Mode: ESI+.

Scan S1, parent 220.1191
strong (>30%): 179.0924 [C8H11N4O+] 137.0822 [C6H9N4+] 220.1183 [C10H14N5O+ (precursor)] 178.1090 [C8H12N5+]
medium (5-30%): 161.0818 [C8H9N4+] 95.0609 [C5H7N2+] 136.0869 [C7H10N3+] 111.0921 [C6H11N2+] 110.0715 [C5H8N3+] 162.1026 [C9H12N3+] 98.0717 [C4H8N3+] 109.0763 [C6H9N2+] 96.0561 [C4H6N3+] 203.1294 124.0870 [C6H10N3+] 177.1136 112.0870 [C5H10N3+] 202.1083 [C10H12N5+]
Annotation?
Best ion formula, uncertain: C10H14N5O+. A better scan would help confirm this. (p = 0.86). Observed at 10.9 min.

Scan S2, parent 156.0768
strong (>30%): 110.0715 [C5H8N3+ histidine immonium] 98.0478 69.0453 [C3H5N2+] 156.0770 [C6H10N3O2+ (precursor)] 139.0741 [C6H9N3O+•]
medium (5-30%): 98.0968 58.0658 [C3H8N+] 114.0665 [C4H8N3O+] 97.0764 [C5H9N2+] 111.0919 139.1227 85.0400 [C3H5N2O+] 112.0873 [C5H10N3+] 70.0656 [C4H8N+] 56.0503 [C3H6N+] 59.0611 [C2H7N2+] 113.1074 72.0813 [C4H10N+]
Which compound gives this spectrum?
[M+H]+ of C6H9N3O2, probably histidine, NC(Cc1c[nH]cn1)C(=O)O. (p = 0.76). Observed at 10.6 min.
Possible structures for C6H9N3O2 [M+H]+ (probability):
- histidine, NC(Cc1c[nH]cn1)C(=O)O (0.76)
- none of these (0.24)

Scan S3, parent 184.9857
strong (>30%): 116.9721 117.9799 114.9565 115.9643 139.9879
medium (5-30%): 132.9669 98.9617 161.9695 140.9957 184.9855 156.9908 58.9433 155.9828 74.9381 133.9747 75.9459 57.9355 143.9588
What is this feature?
Likely inorganic or metal-containing ion. (p = 0.80). Observed at 10.8 min.

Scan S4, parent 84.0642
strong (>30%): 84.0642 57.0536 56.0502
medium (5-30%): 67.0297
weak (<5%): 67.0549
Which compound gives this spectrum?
Losses from the precursor: HCN to 57.0536. Observed at 10.9 min.

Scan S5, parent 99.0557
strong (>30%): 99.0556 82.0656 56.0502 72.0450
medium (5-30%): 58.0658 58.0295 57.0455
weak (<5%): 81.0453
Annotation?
C4H7N2O+; most likely C4H6N2O as [M+H]+. No structure assigned. Observed at 10.8 min.

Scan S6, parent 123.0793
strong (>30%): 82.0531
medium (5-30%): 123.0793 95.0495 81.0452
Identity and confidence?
By mass alone: 95.0495 C6H7O+, 81.0452 C4H5N2+. Observed at 10.7 min.

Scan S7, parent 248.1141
strong (>30%): 161.0822 [C8H9N4+] 137.0822 [C6H9N4+] 179.0927 [C8H11N4O+] 124.0871 [C6H10N3+]
medium (5-30%): 95.0608 [C5H7N2+] 220.1192 [C10H14N5O+] 207.0874 [C9H11N4O2+] 125.0909 120.0556 [C6H6N3+] 68.0501 [C4H6N+] 165.0770 [C7H9N4O+] 202.1092 [C10H12N5+] 110.0715 [C5H8N3+]
weak (<5%): 122.0716 [C6H8N3+] 69.0454 [C3H5N2+]
Identity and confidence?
Best ion formula, uncertain: C11H14N5O2+. (p = 0.61). Observed at 10.9 min.

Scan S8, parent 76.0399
strong (>30%): 76.0399 [C2H6NO2+ (precursor)] 59.0373
medium (5-30%): 58.0295 [C2H4NO+]
weak (<5%): 58.0659
Annotation?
Best ion formula, uncertain: C2H6NO2+. (p = 0.67). Observed at 10.6 min.
Possible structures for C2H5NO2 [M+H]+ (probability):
- N,N-dihydroxyethenamine, C=CN(O)O (0.11)
- Glycine, NCC(=O)O (0.08)
- Nitroethane, CC[N+](=O)[O-] (0.06)
- 2-hydroxyacetamide, NC(=O)CO (0.05)
- Acetohydroxamic acid, CC(=O)NO (0.04)
- none of these (0.66)

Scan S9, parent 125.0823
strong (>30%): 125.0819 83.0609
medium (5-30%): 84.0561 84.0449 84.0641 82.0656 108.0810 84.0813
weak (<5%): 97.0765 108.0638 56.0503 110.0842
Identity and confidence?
Ranked ion formulas (unconfirmed): C5H9N4+ (58% of fragment height). The first would be C5H8N4 as [M+H]+. If C5H9N4+: fragments: 84.0561 C3H6N3+, 83.0609 C4H7N2+, 56.0503 C3H6N+. Observed at 10.8 min.

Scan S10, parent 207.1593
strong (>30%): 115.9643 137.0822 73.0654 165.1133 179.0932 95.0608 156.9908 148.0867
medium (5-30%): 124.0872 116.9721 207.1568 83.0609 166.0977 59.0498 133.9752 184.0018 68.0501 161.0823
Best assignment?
Best ion formula, uncertain: C10H23O4+. The call may need more than this one scan. Some main peaks are unassigned, so the spectrum may be mixed. Observed at 10.8 min.

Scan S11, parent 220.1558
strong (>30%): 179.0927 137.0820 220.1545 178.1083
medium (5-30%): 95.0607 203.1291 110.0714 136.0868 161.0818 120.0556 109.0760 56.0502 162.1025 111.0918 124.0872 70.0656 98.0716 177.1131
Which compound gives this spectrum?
Losses from the precursor: NH3 to 203.1291, C3H6 to 178.1083, C3H9N to 161.0818. By mass alone: 162.1025 C9H12N3+, 136.0868 C7H10N3+, 124.0872 C6H10N3+, 120.0556 C6H6N3+, 111.0918 C6H11N2+, 110.0714 C5H8N3+, 109.0760 C6H9N2+, 98.0716 C4H8N3+, 95.0607 C5H7N2+, 70.0656 C4H8N+, 56.0502 C3H6N+. Observed at 10.9 min.

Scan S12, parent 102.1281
strong (>30%): 102.1281 [C6H16N+ (precursor)]
medium (5-30%): 58.0659 [C3H8N+] 59.0737 74.0970 [C4H12N+] 56.0502 59.0611 60.0645
weak (<5%): 72.0814 [C4H10N+] 74.0607 85.0290 60.0451 57.0706 [C4H9+] 60.0581 84.0812 87.0683
Identity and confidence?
[M+H]+ of C6H15N; best candidate, uncertain: Triethylamine, CCN(CC)CC. (p = 0.58). Observed at 10.7 min.
Possible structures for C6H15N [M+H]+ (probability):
- Triethylamine, CCN(CC)CC (0.58)
- N,N-dimethylbutylamine, CCCCN(C)C (0.04)
- hexylamine, CCCCCCN (0.03)
- none of these (0.35)

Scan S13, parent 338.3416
strong (>30%): 338.3408 [C22H44NO+ (precursor)] 69.0705 [C5H9+] 83.0860 [C6H11+] 57.0706 [C4H9+] 97.1015 [C7H13+] 321.3149 [C22H41O+] 55.0549 [C4H7+]
medium (5-30%): 81.0704 [C6H9+] 95.0860 [C7H11+] 303.3041 [C22H39+] 71.0861 [C5H11+] 93.0702 [C7H9+] 67.0548 [C5H7+] 109.1016 [C8H13+] 97.0649 [C6H9O+] 114.0913 [C6H12NO+] 121.1010 [C9H13+] 135.1167 [C10H15+]
What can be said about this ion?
C22H44NO+; most likely C22H43NO as [M+H]+. No structure assigned. (p = 0.92). Observed at 10.7 min.

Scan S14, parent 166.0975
strong (>30%): 124.0870 [C6H10N3+] 166.0972 [C8H12N3O+ (precursor)]
medium (5-30%): 125.0822 83.0609 [C4H7N2+] 142.9668 107.0606 [C6H7N2+] 84.0449 [C4H6NO+] 148.0868 [C8H10N3+] 125.0712 [C6H9N2O+]
What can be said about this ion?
C8H12N3O+; most likely C8H11N3O as [M+H]+. No structure assigned. (p = 0.87). Observed at 10.6 min.
Possible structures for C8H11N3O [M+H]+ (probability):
- N-(2,5-dimethylpyrimidin-4-yl)acetamide, CC(=O)Nc1nc(C)ncc1C (in silico) (0.09)
- CC(=O)Nc1cnc(C)nc1C (in silico) (0.04)
- CC(=O)Nc1nc(C)cnc1C (in silico) (0.04)
- none of these (0.83)

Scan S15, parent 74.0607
strong (>30%): 74.0606 [C3H8NO+ (precursor)]
medium (5-30%): 56.0502 [C3H6N+]
weak (<5%): 57.0706 58.0659 57.0343 [C3H5O+] 59.0736
What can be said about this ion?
Best ion formula, uncertain: C3H8NO+. (p = 0.89). Observed at 10.7 min.
Possible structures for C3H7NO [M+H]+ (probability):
- 2-aminoprop-2-en-1-ol, C=C(N)CO (0.15)
- N-Methylacetamide, CNC(C)=O (0.11)
- Propanamide, CCC(N)=O (0.09)
- 3-aminoprop-2-en-1-ol, NC=CCO (0.08)
- Aminoacetone, CC(=O)CN (0.07)
- none of these (0.50)

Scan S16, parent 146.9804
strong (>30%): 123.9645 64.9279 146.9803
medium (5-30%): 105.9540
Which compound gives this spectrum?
Likely magnesium adduct ion: MgC2H4N2O2Cl+. (p = 0.69). Observed at 10.6 min.

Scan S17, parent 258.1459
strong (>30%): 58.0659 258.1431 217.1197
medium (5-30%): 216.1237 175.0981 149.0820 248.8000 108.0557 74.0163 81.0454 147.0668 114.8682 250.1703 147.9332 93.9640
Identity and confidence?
By mass alone: 147.0668 C7H7N4+, 108.0557 C5H6N3+, 81.0454 C4H5N2+, 58.0659 C3H8N+. Ranked ion formulas (unconfirmed): C12H16N7+ (58% of fragment height). Observed at 10.6 min.

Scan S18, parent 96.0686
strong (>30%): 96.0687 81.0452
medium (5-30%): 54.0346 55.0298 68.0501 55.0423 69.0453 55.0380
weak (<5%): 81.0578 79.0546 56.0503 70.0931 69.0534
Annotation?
By mass alone: 81.0452 C4H5N2+, 69.0453 C3H5N2+, 68.0501 C4H6N+, 55.0298 C2H3N2+, 54.0346 C3H4N+. Observed at 10.9 min.

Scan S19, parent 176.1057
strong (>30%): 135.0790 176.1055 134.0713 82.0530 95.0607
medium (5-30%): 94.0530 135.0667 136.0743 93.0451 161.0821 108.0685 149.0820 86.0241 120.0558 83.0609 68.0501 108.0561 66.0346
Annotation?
By mass alone: 134.0713 C7H8N3+, 120.0558 C6H6N3+, 68.0501 C4H6N+, 66.0346 C4H4N+. Observed at 10.6 min.

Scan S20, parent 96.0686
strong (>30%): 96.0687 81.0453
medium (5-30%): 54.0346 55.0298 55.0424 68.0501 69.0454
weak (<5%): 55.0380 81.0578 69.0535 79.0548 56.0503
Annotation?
By mass alone: 81.0453 C4H5N2+, 69.0454 C3H5N2+, 68.0501 C4H6N+, 55.0298 C2H3N2+, 54.0346 C3H4N+. Observed at 10.5 min.

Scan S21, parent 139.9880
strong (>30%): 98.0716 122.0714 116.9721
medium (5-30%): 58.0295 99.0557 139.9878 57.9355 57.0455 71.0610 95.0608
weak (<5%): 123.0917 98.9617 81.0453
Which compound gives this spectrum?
Not annotated. Observed at 10.7 min.

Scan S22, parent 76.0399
strong (>30%): 76.0399 [C2H6NO2+ (precursor)] 59.0373
medium (5-30%): 58.0295 [C2H4NO+]
What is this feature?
Best ion formula, uncertain: C2H6NO2+. (p = 0.67). Observed at 10.8 min.
Possible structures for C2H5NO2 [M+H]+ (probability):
- N,N-dihydroxyethenamine, C=CN(O)O (0.11)
- Glycine, NCC(=O)O (0.08)
- Nitroethane, CC[N+](=O)[O-] (0.06)
- 2-hydroxyacetamide, NC(=O)CO (0.05)
- Acetohydroxamic acid, CC(=O)NO (0.04)
- none of these (0.66)

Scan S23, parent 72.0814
strong (>30%): 72.0814 [C4H10N+ (precursor)]
medium (5-30%): 55.0550 [C4H7+] 57.0580 55.0186
weak (<5%): 54.0346 56.0502 [C3H6N+] 53.0393
Identity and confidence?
C4H10N+; most likely C4H9N as [M+H]+. No structure assigned. (p = 0.90). Observed at 10.7 min.
Possible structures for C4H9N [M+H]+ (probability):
- Pyrrolidine, C1CCNC1 (0.43)
- 3-Buten-1-amine, C=CCCN (0.08)
- cyclopropyl(methanidyl)azanium, [CH2-][NH2+]C1CC1 (0.03)
- none of these (0.46)

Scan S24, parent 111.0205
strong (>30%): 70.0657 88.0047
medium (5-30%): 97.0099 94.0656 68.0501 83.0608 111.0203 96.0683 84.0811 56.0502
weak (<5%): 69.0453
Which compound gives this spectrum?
No annotation. Observed at 10.8 min.

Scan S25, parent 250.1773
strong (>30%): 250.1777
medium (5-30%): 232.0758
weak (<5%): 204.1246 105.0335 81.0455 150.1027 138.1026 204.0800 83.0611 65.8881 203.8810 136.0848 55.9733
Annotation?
Best ion formula, uncertain: C11H20N7+. A better scan would help confirm this. Observed at 10.9 min.

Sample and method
MS platform: Q Exactive
Sample: run type: pooled QC; method: polar C18, positive mode, Q Exactive
Dataset: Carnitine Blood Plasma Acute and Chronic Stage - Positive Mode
